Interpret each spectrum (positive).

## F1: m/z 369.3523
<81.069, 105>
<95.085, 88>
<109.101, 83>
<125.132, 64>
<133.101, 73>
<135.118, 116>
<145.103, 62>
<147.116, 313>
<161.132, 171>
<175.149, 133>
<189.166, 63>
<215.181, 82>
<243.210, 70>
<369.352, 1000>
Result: [M+H-H2O]+ of C27H46O; best candidate, uncertain: Cholesterol, CC(C)CCCC(C)C1CCC2C3CC=C4CC(O)CCC4(C)C3CCC12C. Class: Steroids and steroid derivatives. Estimated probability 0.59. tR 557 s.
Candidates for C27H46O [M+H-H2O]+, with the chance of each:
Cholesterol, CC(C)CCCC(C)C1CCC2C3CC=C4CC(O)CCC4(C)C3CCC12C (59%)
not listed (41%)
Fragment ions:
81.069 C6H9+
95.085 C7H11+
109.101 C8H13+
125.132 C9H17+
133.101 C10H13+
135.118 C10H15+
147.116 C11H15+
161.132 C12H17+
243.210 C18H27+ loss of C9H18
369.352 C27H45+ (precursor)

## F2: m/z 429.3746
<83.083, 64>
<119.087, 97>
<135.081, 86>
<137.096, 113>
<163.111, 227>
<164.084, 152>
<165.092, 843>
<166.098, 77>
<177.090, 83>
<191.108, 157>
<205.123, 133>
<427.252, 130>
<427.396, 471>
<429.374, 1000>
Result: Best ion formula, uncertain: C29H49O2+. Estimated probability 0.59. tR 557 s.
Fragment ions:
119.087 C9H11+
135.081 C9H11O+
137.096 C9H13O+
163.111 C11H15O+
165.092 C10H13O2+
205.123 C13H17O2+
429.374 C29H49O2+ (precursor)

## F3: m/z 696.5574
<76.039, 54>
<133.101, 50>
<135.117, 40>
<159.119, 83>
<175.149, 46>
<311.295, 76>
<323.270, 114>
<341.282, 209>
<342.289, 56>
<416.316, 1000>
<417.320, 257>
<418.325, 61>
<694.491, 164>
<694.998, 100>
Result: Likely CCCCCC=CCC=CCCCCCCCC(=O)OC1CCC2(C)C(CCC3C2CCC2(C)C(C(C)CCC(=O)NCC(=O)O)CCC32)C1 or a close isomer (C44H73NO5, [M+H]+). Estimated probability 0.71. tR 567 s.
Candidates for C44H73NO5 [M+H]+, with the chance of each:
CCCCCC=CCC=CCCCCCCCC(=O)OC1CCC2(C)C(CCC3C2CCC2(C)C(C(C)CCC(=O)NCC(=O)O)CCC32)C1 (71%)
not listed (29%)
Fragment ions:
76.039 C2H6NO2+
133.101 C10H13+
135.117 C10H15+
175.149 C13H19+
311.295 C20H39O2+
416.316 C26H42NO3+

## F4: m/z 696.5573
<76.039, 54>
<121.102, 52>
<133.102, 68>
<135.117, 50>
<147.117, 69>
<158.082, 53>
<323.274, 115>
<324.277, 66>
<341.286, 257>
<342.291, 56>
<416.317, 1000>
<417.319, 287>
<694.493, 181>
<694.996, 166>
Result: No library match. Formula: undetermined. By mass alone: 135.117 C10H15+, 76.039 C2H6NO2+. tR 568 s.

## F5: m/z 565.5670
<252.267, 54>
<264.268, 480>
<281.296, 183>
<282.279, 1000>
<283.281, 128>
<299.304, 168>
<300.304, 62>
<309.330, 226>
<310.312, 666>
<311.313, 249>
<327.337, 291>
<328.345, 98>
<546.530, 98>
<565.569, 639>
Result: Likely N-[2-(hexadecanoylamino)ethyl]octadecanamide, CCCCCCCCCCCCCCCCCC(=O)NCCNC(=O)CCCCCCCCCCCCCCC or a close isomer (C36H72N2O2, [M+H]+). Estimated probability 0.70. tR 575 s.
Candidates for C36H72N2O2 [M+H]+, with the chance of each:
N-[2-(hexadecanoylamino)ethyl]octadecanamide, CCCCCCCCCCCCCCCCCC(=O)NCCNC(=O)CCCCCCCCCCCCCCC (70%)
not listed (30%)
Fragment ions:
264.268 C18H34N+
281.296 C18H37N2+
282.279 C18H36NO+
327.337 C20H43N2O+
565.569 C36H73N2O2+ (precursor)

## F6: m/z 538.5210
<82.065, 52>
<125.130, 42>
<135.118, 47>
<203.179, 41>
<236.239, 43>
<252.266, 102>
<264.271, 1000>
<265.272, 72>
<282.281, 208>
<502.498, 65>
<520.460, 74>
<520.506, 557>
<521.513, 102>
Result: The ion is C34H68NO3+. This scan alone may not settle the call. tR 575 s.

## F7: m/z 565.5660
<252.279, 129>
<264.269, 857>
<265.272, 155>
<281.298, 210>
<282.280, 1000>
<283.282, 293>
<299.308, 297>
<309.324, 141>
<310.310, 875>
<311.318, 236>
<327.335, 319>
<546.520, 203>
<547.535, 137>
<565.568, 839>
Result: Tentatively N-[2-(hexadecanoylamino)ethyl]octadecanamide, CCCCCCCCCCCCCCCCCC(=O)NCCNC(=O)CCCCCCCCCCCCCCC or a related isomer (C36H72N2O2, [M+H]+). Estimated probability 0.63. tR 576 s.
Candidates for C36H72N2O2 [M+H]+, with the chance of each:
N-[2-(hexadecanoylamino)ethyl]octadecanamide, CCCCCCCCCCCCCCCCCC(=O)NCCNC(=O)CCCCCCCCCCCCCCC (63%)
not listed (37%)
Fragment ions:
264.269 C18H34N+
282.280 C18H36NO+
310.310 C20H40NO+
565.568 C36H73N2O2+ (precursor)

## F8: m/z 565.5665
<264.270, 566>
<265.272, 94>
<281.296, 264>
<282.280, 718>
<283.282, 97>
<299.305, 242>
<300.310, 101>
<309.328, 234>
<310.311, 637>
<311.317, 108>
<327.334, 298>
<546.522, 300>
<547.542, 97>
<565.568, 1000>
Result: Best ion formula, uncertain: C36H73N2O2+. tR 577 s.

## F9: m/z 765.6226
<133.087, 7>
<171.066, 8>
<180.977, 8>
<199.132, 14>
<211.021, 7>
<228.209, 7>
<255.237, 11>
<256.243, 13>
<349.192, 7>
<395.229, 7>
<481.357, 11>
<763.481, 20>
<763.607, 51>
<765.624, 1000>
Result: Best ion formula, uncertain: C44H86NaO8+. This ion alone may not settle the call. tR 580 s.

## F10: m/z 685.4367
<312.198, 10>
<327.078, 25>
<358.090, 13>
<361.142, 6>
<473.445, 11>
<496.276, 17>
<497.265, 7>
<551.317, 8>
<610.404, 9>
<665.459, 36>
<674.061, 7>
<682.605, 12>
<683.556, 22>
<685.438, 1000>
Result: Best ion formula, uncertain: C42H63NaO4P+. This ion alone may not settle the call. tR 586 s.

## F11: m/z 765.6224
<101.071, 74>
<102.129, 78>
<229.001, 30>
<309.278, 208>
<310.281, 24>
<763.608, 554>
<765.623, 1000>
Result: Best ion formula, uncertain: C44H86NaO8+. This ion alone may not settle the call. tR 588 s.

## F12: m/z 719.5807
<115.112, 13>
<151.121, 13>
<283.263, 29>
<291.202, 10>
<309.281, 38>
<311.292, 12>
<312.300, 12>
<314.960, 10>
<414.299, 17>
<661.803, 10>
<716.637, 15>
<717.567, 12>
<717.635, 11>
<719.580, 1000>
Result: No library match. Formula: undetermined. By mass alone: 115.112 C7H15O+. tR 596 s.

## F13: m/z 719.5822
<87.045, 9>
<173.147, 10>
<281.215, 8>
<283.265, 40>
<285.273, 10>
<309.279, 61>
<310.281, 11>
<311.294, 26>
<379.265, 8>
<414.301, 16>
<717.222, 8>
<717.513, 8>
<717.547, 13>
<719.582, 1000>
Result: Best ion formula, uncertain: C44H79O7+. tR 596 s.

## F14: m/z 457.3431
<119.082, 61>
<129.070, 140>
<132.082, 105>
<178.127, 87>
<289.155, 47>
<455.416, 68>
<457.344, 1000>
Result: Best ion formula, uncertain: C28H45N2O3+. Estimated probability 0.75. tR 597 s.
Fragment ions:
119.082 C4H11N2O2+
129.070 C10H9+
132.082 C9H10N+
289.155 C16H21N2O3+ loss of C12H24
457.344 C28H45N2O3+ (precursor)

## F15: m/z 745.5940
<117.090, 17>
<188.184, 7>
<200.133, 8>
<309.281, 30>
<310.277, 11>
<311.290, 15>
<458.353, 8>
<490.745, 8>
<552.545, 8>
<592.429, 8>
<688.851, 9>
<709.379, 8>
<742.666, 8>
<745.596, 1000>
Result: Best ion formula, uncertain: C44H82NaO7+. This ion alone may not settle the call. tR 598 s.

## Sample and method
Species: Homo sapiens
MS platform: maXis
Method: RP C18 LC-MS/MS positive, maXis qTOF
Material: feces (swab extract)
Extract: 90% ethanol
Project: AMG 500 antibiotics 09222016
